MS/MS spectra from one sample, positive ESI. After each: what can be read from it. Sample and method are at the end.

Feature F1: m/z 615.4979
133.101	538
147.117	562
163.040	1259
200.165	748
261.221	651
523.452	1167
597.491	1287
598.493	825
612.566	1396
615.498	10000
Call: Tentative composition C39H67O5+. Estimated probability 0.87. RT = 545 s.
Peak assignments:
615.498: precursor
597.491: C39H65O4+ loss of H2O
523.452: C36H59O2+ loss of C3H8O3
261.221: C18H29O+
163.040: C9H7O3+
147.117: C11H15+
133.101: C10H13+

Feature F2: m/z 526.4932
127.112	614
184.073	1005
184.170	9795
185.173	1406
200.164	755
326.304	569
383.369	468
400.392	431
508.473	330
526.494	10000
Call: Tentative composition C31H64N3O3+. Estimated probability 0.70. RT = 471 s.
Peak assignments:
526.494: precursor
383.369: C28H47+
326.304: C20H40NO2+
200.164: C11H22NO2+
184.170: C11H22NO+
127.112: C8H15O+
Chance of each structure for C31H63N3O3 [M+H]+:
CCCCCCCC(=O)NCCCNCCCCNC(=O)CCCCCCCCCCCCCCCO (in silico) (6%)
CCCCCCCCCCCCCC(O)CC(=O)NCCCCNCCCNC(=O)CCCCCCC (in silico) (4%)
other (90%)

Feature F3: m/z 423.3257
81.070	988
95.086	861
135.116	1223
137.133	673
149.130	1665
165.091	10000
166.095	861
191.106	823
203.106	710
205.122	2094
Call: Tentative composition C29H43O2+. Likely class: Prenol lipids. Estimated probability 0.90. RT = 575 s.
Peak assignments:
205.122: C13H17O2+
191.106: C12H15O2+
165.091: C10H13O2+
137.133: C10H17+
95.086: C7H11+
81.070: C6H9+
Chance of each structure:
Vatiquinone, CC(C)=CCCC(C)=CCCC(C)=CCCC(C)(O)CCC1=C(C)C(=O)C(C)=C(C)C1=O as [M+H-H2O]+ (25%)
CC(C)=CCCC(C)=CC=CC(C)=CCCC1(C)CCc2c(C)c(O)c(C)c(C)c2O1 as [M+H]+ (17%)
other (58%)

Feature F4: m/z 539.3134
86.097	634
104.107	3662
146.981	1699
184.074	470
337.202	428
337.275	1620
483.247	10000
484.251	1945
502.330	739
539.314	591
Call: Tentative composition C29H48O7P+. Another ion of the same compound would help confirm this. RT = 411 s

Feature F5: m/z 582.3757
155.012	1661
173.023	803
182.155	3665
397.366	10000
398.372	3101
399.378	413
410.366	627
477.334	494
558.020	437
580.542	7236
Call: Tentatively the lipid LPS 22:0 (C28H56NO9P, [M+H]+). Estimated probability 0.64. RT = 532 s.
Peak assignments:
477.334: C25H50O6P+
397.366: C25H49O3+
182.155: C11H20NO+

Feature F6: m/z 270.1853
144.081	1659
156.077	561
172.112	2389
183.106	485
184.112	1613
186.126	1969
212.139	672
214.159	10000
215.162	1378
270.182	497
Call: Likely formula C18H23NO ([M+H]+, ion C18H24NO+). Estimated probability 0.90. RT = 456 s.
Peak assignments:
270.182: precursor
214.159: C15H20N+ loss of C3H4O
184.112: C13H14N+ loss of C5H10O
172.112: C12H14N+ loss of C6H10O
144.081: C10H10N+

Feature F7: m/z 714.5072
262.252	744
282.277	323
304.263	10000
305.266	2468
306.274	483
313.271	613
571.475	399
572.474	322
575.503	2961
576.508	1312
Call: Likely formula C39H72NO8P ([M+H]+, ion C39H73NO8P+). Likely class: Glycerophospholipids. Estimated probability 0.87. RT = 598 s.
Peak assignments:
575.503: C37H67O4+
304.263: C20H34NO+
262.252: C18H32N+
Chance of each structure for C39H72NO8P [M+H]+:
CCC=CCC=CCC=CCCCCCCCC(=O)NCCOP(=O)(O)OCC(O)COC(=O)CCCCCCCCCCCCCCC (30%)
CCC=CCC=CCC=CCCCCCCCC(=O)NCCOP(=O)(O)OCC(COCCCCCCCCCCCCCC)OC(C)=O (6%)
CCCCCC=CCC=CCC=CCCCCC(=O)NCCOP(=O)(O)OCC(COCCCCCCCCCCC(C)C)OC(=O)CC (5%)
other (59%)

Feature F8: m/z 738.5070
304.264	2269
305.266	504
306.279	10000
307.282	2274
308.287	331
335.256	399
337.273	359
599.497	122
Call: Likely formula C41H72NO8P ([M+H]+, ion C41H73NO8P+). Likely class: Glycerophospholipids. Estimated probability 0.81. RT = 556 s.
Peak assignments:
306.279: C20H36NO+
304.264: C20H34NO+
Chance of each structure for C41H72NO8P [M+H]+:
CCC=CCC=CCC=CCCCCCCCC(=O)OCC(O)COP(=O)(O)OCCNC(=O)CCCCCCCC=CCC=CCCCCC (30%)
other (70%)

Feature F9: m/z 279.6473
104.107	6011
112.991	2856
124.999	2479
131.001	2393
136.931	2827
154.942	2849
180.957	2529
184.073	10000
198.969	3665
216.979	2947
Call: Formula: undetermined. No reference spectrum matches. RT = 409 s

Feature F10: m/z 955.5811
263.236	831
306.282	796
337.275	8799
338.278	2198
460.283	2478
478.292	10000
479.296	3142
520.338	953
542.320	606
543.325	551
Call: Tentative composition C46H89N2O14P2+. Likely class: Glycerophospholipids. Estimated probability 0.82. RT = 408 s.
Peak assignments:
478.292: C23H45NO7P+
460.283: C23H43NO6P+
337.275: C21H37O3+
263.236: C18H31O+

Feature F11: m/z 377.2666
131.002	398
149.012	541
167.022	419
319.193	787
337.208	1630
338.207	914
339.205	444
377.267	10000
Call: The ion is C21H38NaO4+. Another ion of the same compound would help confirm this. RT = 489 s

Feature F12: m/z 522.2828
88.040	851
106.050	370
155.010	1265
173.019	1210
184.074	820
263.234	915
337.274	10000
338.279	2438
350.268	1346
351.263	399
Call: Probably LPS 18:2, C24H44NO9P, as [M+H]+. Estimated probability 0.71. RT = 401 s.
Peak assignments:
350.268: C21H36NO3+
337.274: C21H37O3+
184.074: C5H15NO4P+
155.010: C3H8O5P+

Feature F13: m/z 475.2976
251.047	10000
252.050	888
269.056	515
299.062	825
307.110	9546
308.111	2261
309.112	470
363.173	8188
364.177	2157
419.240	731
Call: Likely formula C28H43O4P ([M+H]+, ion C28H44O4P+). Likely class: Organic phosphoric acids and derivatives. Estimated probability 0.90. RT = 497 s.
Peak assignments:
363.173: C20H28O4P+
307.110: C16H20O4P+
251.047: C12H12O4P+
Chance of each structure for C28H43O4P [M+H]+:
bis(2,4-ditert-butylphenyl) hydrogen phosphate, CC(C)(C)c1ccc(OP(=O)(O)Oc2ccc(C(C)(C)C)cc2C(C)(C)C)c(C(C)(C)C)c1 (30%)
bis(2,6-ditert-butylphenyl) hydrogen phosphate, CC(C)(C)c1cccc(C(C)(C)C)c1OP(=O)(O)Oc1c(C(C)(C)C)cccc1C(C)(C)C (7%)
CC(C)(C)CC(C)(C)c1ccc(OP(=O)(O)Oc2ccc(C(C)(C)CC(C)(C)C)cc2)cc1 (4%)
bis(3,5-ditert-butylphenyl) hydrogen phosphate, CC(C)(C)c1cc(OP(=O)(O)Oc2cc(C(C)(C)C)cc(C(C)(C)C)c2)cc(C(C)(C)C)c1 (3%)
other (56%)

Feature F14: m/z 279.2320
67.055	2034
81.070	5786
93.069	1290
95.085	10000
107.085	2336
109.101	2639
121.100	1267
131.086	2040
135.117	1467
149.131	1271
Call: Probably FA 18:3, C18H30O2, as [M+H]+. Estimated probability 0.80. RT = 425 s.
Peak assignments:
135.117: C10H15+
131.086: C10H11+
121.100: C9H13+
109.101: C8H13+
107.085: C8H11+
95.085: C7H11+
93.069: C7H9+
81.070: C6H9+

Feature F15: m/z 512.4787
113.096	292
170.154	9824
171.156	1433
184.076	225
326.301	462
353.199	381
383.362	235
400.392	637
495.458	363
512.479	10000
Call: Tentative composition C30H62N3O3+. Estimated probability 0.67. RT = 455 s.
Peak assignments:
512.479: precursor
400.392: C28H50N+
170.154: C10H20NO+

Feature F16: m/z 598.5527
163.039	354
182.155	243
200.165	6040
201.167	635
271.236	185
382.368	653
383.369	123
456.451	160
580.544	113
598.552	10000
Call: Tentative composition C35H72N3O4+. Estimated probability 0.50. RT = 523 s.
Peak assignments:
598.552: precursor
382.368: C24H48NO2+
200.165: C11H22NO2+
163.039: C9H7O3+

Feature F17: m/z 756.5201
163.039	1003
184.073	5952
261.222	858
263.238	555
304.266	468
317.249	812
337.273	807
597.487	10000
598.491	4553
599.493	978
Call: Tentatively the lipid PE 36:4;O (C41H74NO9P, [M+H]+). Estimated probability 0.61. RT = 549 s.
Peak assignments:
337.273: C21H37O3+
317.249: C21H33O2+
263.238: C18H31O+
261.222: C18H29O+
184.073: C5H15NO4P+
163.039: C9H7O3+

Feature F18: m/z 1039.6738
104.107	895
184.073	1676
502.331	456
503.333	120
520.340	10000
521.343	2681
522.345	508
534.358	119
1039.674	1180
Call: Tentative composition C52H101N2O14P2+. Much of the strong signal is not assigned to this ion. RT = 411 s

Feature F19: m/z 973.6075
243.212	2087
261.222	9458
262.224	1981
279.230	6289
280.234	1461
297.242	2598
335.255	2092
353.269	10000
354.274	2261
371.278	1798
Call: Formula: undetermined. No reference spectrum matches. RT = 526 s

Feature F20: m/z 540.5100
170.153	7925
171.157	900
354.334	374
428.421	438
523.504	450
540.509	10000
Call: Tentative composition C32H66N3O3+. Estimated probability 0.61. RT = 493 s.
Peak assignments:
540.509: precursor
428.421: C25H54N3O2+
170.153: C10H20NO+

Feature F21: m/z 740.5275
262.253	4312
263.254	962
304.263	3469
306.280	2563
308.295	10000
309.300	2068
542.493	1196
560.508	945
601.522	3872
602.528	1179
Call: Tentatively CCC=CCC=CCC=CCCCCCCCC(=O)OCC(O)COP(=O)(O)OCCNC(=O)CCCCCCCC=CCCCCCCCC or a related isomer (C41H74NO8P, [M+H]+). Likely class: Glycerophospholipids. Estimated probability 0.52. RT = 603 s.
Peak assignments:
601.522: C39H69O4+
542.493: C36H64NO2+
308.295: C20H38NO+
306.280: C20H36NO+
304.263: C20H34NO+
262.253: C18H32N+
Chance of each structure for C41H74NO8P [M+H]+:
CCC=CCC=CCC=CCCCCCCCC(=O)OCC(O)COP(=O)(O)OCCNC(=O)CCCCCCCC=CCCCCCCCC (40%)
other (60%)

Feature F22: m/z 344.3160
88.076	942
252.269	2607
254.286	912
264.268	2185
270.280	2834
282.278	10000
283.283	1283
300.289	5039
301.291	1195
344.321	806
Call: The ion is C20H42NO3+. Likely class: Sphingolipids. This scan alone may not settle the call. Estimated probability 0.98. RT = 419 s.
Peak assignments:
300.289: C18H38NO2+ loss of C2H4O
270.280: C17H36NO+ loss of C3H6O2
264.268: C18H34N+ loss of C2H8O3
252.269: C17H34N+ loss of C3H8O3
88.076: C4H10NO+

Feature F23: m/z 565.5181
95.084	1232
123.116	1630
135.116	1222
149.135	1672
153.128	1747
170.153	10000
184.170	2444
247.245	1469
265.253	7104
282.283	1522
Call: Tentative composition C36H69O4+. This scan alone may not settle the call. Much of the strong signal is not assigned to this ion. RT = 543 s

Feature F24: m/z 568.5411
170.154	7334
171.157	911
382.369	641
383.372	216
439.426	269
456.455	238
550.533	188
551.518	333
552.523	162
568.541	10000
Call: Tentative formulas, best first: C34H70N3O3+, score 0.83. The first would be C34H69N3O3 as [M+H]+. Assuming C34H70N3O3+: fragments: 382.369 C24H48NO2+, 170.154 C10H20NO+. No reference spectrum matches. RT = 532 s

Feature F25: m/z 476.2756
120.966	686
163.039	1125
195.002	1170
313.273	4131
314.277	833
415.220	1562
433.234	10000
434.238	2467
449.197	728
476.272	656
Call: Tentatively the lipid LPE 16:0 (C21H44NO7P, [M+Na]+). Estimated probability 0.59. RT = 419 s.
Peak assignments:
476.272: precursor
433.234: C19H39NaO7P+ loss of C2H5N
415.220: C19H37NaO6P+ loss of C2H7NO
313.273: C19H37O3+
163.039: C9H7O3+

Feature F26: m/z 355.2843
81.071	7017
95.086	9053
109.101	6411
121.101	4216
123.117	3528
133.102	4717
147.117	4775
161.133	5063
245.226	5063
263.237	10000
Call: Likely formula C21H38O4 ([M+H]+, ion C21H39O4+). Estimated probability 0.95. RT = 489 s.
Peak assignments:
263.237: C18H31O+ loss of C3H8O3
245.226: C18H29+
161.133: C12H17+
147.117: C11H15+
133.102: C10H13+
123.117: C9H15+
121.101: C9H13+
109.101: C8H13+
95.086: C7H11+
81.071: C6H9+

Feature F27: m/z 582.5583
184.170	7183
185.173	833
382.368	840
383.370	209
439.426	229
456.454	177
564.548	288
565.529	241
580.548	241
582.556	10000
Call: Tentative formulas, best first: C40H72NO+, score 0.48; C35H72N3O3+, score 0.46. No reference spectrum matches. RT = 548 s

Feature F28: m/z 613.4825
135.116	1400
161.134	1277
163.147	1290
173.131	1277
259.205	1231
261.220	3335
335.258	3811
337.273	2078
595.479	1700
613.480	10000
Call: The ion is C39H65O5+. This scan alone may not settle the call. RT = 577 s

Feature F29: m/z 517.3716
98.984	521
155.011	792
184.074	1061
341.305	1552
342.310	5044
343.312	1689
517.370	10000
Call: The ion is C26H54NaO8+. Another ion of the same compound would help confirm this. RT = 467 s

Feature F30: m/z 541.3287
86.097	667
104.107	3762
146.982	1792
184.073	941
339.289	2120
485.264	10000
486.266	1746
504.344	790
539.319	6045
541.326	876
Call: By mass alone: 104.107 C5H14NO+, 86.097 C5H12N+. Often a marker: 104.107 (choline); isomers are possible. Formula: undetermined. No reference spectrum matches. RT = 432 s

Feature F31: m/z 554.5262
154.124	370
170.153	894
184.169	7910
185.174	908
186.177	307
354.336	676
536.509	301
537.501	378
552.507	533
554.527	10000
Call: Tentative formulas, best first: C33H68N3O3+, score 0.72. The first would be C33H67N3O3 as [M+H]+. Assuming C33H68N3O3+: fragment formulas: 537.501 C33H65N2O3+, 354.336 C22H44NO2+, 184.169 C11H22NO+, 154.124 C9H16NO+. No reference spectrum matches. RT = 508 s

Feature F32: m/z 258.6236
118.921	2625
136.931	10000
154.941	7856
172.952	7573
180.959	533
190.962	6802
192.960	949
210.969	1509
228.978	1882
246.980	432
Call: Reads as inorganic or metal-containing ion. Estimated probability 0.80. RT = 407 s

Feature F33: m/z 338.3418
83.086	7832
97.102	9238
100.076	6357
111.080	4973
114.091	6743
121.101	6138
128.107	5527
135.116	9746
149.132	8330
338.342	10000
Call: Likely formula C22H43NO ([M+H]+, ion C22H44NO+). Likely class: Fatty Acyls. Estimated probability 0.97. RT = 584 s.
Peak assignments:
338.342: precursor
149.132: C11H17+
135.116: C10H15+
128.107: C7H14NO+
121.101: C9H13+
114.091: C6H12NO+
111.080: C7H11O+
100.076: C5H10NO+
97.102: C7H13+
83.086: C6H11+

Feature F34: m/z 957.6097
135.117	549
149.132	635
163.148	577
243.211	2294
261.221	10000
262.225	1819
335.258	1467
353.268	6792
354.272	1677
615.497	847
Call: By mass alone: 163.148 C12H19+, 149.132 C11H17+, 135.117 C10H15+. Formula: undetermined. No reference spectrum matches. RT = 574 s

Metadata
Source given for the study: food metagenome
Acquired on: maXis
Sample: extract: ethanol-water (19:1); material: Oats_raw; food category: food_source_plant; method: C18 reverse phase UHPLC, ESI positive, Bruker maXis impact HD; setting: solid material, frozen
Data set: GFOP - Food - Beverage - Data set 1
MassIVE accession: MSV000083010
